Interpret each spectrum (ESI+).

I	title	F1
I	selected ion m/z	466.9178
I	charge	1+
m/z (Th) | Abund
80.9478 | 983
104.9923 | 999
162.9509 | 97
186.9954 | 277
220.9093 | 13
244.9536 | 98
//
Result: Likely salt cluster ion: C8H12O8Cl2Na7+. (p = 0.94). tR 15.3 min.

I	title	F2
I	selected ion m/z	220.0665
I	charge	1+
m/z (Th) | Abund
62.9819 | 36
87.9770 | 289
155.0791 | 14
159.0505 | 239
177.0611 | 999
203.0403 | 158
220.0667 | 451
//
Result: Precursor loses NH3 to 203.0403, HNCO to 177.0611. No confident formula. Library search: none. tR 18.2 min.

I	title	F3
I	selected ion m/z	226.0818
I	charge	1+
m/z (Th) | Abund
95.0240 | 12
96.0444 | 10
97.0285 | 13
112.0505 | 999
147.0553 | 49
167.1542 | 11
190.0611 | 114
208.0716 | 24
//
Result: Tentatively Ancitabine, N=c1ccn2c(n1)OC1C(O)C(CO)OC12 (C9H11N3O4, [M+H]+). (p = 0.60). tR 12.4 min.
Candidates for C9H11N3O4 [M+H]+, with the chance of each: 0.60 Ancitabine, N=c1ccn2c(n1)OC1C(O)C(CO)OC12; 0.08 3'-deoxy-3',4'-didehydro-cytidine, Nc1ccn(C2OC(CO)=CC2O)c(=O)n1; 0.08 N=c1ccn2c(n1)OCC1C(O)C(O)OC12; 0.07 N=c1ccn2c(n1)OC1C(CO)C(O)OC12; 0.17 not listed
Fragment ions: 112.0505 = C4H6N3O+; 147.0553 = C8H7N2O+; 190.0611 = C9H8N3O2+

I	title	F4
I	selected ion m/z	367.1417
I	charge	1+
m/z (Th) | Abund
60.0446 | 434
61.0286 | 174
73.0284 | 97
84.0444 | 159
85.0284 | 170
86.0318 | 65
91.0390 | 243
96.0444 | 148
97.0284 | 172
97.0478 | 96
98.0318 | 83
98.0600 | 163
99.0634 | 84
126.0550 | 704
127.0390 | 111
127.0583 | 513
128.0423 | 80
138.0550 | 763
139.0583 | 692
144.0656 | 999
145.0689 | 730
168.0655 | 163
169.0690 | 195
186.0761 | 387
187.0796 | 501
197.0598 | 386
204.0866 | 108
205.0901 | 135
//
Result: Likely formula C14H25NO11 ([M+H-H2O]+, ion C14H24NO10+). Likely class: Organooxygen compounds. The selected precursor is its M+1 isotope peak. (p = 0.91). tR 14.5 min.

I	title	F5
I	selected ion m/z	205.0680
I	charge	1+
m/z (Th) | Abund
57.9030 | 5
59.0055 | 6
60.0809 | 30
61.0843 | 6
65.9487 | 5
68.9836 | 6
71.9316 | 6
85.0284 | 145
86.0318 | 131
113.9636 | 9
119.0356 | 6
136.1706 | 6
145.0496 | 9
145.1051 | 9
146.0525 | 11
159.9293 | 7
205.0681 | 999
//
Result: Likely Mannitol, OCC(O)C(O)C(O)C(O)CO or a close isomer (C6H14O6, [M+Na]+). tR 15.8 min.

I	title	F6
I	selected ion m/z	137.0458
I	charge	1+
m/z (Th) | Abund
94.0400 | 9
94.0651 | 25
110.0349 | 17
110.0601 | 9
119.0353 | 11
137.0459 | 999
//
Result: Likely formula C5H4N4O ([M+H]+, ion C5H5N4O+). (p = 1.00). tR 14.1 min.
Candidates for C5H4N4O [M+H]+, with the chance of each: 0.38 Hypoxanthine, Oc1ncnc2nc[nH]c12; 0.13 Allopurinol, Oc1ncnc2n[nH]cc12; 0.08 2-Hydroxypurine, O=c1ncc2[nH]cnc2[nH]1; 0.41 not listed
Fragment ions: 94.0400 = C4H4N3+; 110.0349 = C4H4N3O+; 119.0353 = C5H3N4+; 137.0459 = C5H5N4O+ (precursor)

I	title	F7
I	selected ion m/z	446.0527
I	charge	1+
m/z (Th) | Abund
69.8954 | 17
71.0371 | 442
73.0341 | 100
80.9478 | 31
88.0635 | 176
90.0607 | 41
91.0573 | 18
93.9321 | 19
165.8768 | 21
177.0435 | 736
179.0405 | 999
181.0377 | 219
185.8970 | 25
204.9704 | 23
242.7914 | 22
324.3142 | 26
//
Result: No confident formula. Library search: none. tR 13.7 min.

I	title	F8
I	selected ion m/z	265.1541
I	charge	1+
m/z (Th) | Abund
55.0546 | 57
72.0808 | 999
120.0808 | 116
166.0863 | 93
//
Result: Likely Valylphenylalanine, CC(C)C(N)C(=O)NC(Cc1ccccc1)C(=O)O or a close isomer (C14H20N2O3, [M+H]+). (p = 0.77). tR 14.0 min.
Candidates for C14H20N2O3 [M+H]+, with the chance of each: 0.77 Valylphenylalanine, CC(C)C(N)C(=O)NC(Cc1ccccc1)C(=O)O; 0.23 not listed
Fragment ions: 55.0546 = C4H7+; 72.0808 = C4H10N+; 120.0808 = C8H10N+; 166.0863 = C9H12NO2+

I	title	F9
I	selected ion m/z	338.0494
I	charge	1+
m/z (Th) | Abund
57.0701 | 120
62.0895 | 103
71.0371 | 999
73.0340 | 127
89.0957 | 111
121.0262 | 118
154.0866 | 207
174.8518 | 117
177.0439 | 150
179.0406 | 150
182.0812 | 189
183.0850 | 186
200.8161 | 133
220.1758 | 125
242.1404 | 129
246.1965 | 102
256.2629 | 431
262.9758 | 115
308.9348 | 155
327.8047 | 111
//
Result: By mass alone: 154.0866 C8H12NO2+, 89.0957 C5H13O+, 57.0701 C4H9+. No confident formula. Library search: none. tR 14.5 min.

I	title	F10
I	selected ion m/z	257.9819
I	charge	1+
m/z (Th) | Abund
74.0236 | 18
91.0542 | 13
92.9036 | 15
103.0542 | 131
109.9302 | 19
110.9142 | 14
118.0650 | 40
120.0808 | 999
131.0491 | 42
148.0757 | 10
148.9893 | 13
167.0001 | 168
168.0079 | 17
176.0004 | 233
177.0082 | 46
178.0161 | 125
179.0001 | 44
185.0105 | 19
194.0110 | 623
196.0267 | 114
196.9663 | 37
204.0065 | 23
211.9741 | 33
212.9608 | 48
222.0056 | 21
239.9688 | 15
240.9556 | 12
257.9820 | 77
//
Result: Precursor loses HPO3 to 178.0161. No confident formula. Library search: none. tR 14.2 min.

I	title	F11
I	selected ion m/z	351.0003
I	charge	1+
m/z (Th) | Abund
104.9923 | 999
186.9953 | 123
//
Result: Likely salt cluster ion: C8H12O8Na5+. (p = 0.93). tR 15.8 min.

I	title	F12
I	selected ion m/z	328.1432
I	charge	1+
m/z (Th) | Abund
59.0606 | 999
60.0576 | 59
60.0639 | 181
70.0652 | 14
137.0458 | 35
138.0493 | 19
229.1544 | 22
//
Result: By mass alone: 59.0606 C2H7N2+. Formula candidates: C21H18N3O+ 0.59; C13H22N5O3S+ 0.27. If right, neutral C21H17N3O, [M+H]+. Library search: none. tR 13.3 min.

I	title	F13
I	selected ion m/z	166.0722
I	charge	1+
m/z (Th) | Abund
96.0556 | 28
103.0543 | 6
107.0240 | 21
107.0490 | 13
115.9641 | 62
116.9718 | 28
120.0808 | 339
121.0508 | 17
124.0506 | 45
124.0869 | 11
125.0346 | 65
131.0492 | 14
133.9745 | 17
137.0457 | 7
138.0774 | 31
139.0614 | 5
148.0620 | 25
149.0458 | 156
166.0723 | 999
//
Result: Tentative composition C6H8N5O+. The call may need more than this one scan. tR 14.9 min.

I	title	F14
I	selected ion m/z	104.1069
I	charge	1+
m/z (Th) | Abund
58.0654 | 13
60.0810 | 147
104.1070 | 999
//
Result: Ion formula C5H14NO+; adduct and structure open. Likely class: Organonitrogen compounds. Possibly formed in the source. (p = 1.00). tR 17.8 min.
Fragment ions: 58.0654 = C3H8N+; 60.0810 = C3H10N+; 104.1070 = C5H14NO+ (precursor)

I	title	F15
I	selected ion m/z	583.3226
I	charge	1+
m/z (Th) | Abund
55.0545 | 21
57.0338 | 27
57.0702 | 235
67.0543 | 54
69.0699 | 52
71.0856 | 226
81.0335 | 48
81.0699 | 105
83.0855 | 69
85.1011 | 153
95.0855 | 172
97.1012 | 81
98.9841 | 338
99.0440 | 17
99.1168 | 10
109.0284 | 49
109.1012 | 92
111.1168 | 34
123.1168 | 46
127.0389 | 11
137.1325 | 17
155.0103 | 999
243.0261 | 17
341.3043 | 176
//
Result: Likely the lipid LPI 18:0 (C27H53O12P, [M+H-H2O]+). (p = 0.84). tR 12.7 min.
Fragment ions: 57.0702 = C4H9+; 67.0543 = C5H7+; 69.0699 = C5H9+; 71.0856 = C5H11+; 81.0335 = C5H5O+; 81.0699 = C6H9+; 83.0855 = C6H11+; 85.1011 = C6H13+; 95.0855 = C7H11+; 97.1012 = C7H13+; 98.9841 = H4O4P+; 109.0284 = C6H5O2+; 109.1012 = C8H13+; 123.1168 = C9H15+; 155.0103 = C3H8O5P+; 341.3043 = C21H41O3+

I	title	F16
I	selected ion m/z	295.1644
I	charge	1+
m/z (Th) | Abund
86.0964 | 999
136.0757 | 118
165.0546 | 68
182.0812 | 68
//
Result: [M+H]+ of C15H22N2O4; a weak lead is H-Leu-Tyr-OH, CC(C)CC(N)C(=O)NC(Cc1ccc(O)cc1)C(=O)O or something close to it. Likely class: Carboxylic acids and derivatives. (p = 0.65). tR 14.4 min.
Candidates for C15H22N2O4 [M+H]+, with the chance of each: 0.65 H-Leu-Tyr-OH, CC(C)CC(N)C(=O)NC(Cc1ccc(O)cc1)C(=O)O; 0.11 Ile-Tyr, CCC(C)C(N)C(=O)NC(Cc1ccc(O)cc1)C(=O)O; 0.24 not listed
Fragment ions: 86.0964 = C5H12N+; 136.0757 = C8H10NO+; 165.0546 = C9H9O3+; 182.0812 = C9H12NO3+

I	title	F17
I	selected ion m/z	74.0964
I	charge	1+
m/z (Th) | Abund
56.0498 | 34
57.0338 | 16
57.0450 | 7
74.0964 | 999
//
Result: Ion formula C4H12N+; adduct and structure open. This scan alone may not settle the call. tR 13.8 min.

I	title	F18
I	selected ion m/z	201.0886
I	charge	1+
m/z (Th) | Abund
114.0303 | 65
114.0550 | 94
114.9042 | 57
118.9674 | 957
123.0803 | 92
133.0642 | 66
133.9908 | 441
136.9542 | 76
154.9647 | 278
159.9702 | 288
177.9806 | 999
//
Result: By mass alone: 123.0803 C8H11O+, 114.0550 C5H8NO2+. No confident formula. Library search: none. tR 14.7 min.

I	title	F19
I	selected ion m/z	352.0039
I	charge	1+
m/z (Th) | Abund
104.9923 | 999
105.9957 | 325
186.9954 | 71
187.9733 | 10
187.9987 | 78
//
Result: Formula candidates: C9H16NNaO6PS2+ 0.26. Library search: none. tR 16.7 min.

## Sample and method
Species: Mus musculus
Instrument: Thermo Exactive Plus Orbitrap
Material: bone marrow-derived macrophages
Genotype: wild type
Method: HILIC, positive mode
Treatment: LPS
Time: 9 h
Sample: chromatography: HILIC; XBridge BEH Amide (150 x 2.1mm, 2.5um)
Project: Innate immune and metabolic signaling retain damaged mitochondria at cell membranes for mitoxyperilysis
